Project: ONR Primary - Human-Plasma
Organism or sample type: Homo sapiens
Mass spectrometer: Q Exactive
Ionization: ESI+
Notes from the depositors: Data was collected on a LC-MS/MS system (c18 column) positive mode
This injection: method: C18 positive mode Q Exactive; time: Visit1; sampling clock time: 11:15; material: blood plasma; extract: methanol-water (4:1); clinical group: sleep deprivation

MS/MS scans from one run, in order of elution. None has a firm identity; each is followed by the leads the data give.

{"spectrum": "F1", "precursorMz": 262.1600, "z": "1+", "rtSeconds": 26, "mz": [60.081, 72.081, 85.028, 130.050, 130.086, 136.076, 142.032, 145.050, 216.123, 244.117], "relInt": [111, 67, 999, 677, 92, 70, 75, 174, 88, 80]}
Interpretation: Fragments with one fitting formula: 130.086 C6H12NO2+, 85.028 C4H5O2+, 72.081 C4H10N+, 60.081 C3H10N+. Commonly read as 85.028 (the acylcarnitine marker), though other structures fit.

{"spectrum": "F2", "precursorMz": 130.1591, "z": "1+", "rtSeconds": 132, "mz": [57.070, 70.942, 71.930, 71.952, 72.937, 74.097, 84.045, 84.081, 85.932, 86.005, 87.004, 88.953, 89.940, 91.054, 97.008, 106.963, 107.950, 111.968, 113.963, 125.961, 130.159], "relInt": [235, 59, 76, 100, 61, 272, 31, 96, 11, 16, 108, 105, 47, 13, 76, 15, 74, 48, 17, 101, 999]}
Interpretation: Composition C8H20N+; not identified further.

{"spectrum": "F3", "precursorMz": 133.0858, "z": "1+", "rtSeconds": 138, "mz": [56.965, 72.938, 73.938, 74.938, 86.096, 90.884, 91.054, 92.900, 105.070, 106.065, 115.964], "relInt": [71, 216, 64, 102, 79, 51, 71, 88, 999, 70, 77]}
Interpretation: Composition C6H13O3+; not identified further. May be an in-source fragment. Some main peaks are unassigned, so the spectrum may be mixed.

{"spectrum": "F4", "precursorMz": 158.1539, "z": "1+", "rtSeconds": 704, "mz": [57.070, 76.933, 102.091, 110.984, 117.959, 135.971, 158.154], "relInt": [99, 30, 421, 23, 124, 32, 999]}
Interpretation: C9H20NO+; most likely C9H19NO as [M+H]+. No structure assigned.
Peaks: 57.070 C4H9+; 102.091 C5H12NO+ (loss of C4H8); 158.154 precursor
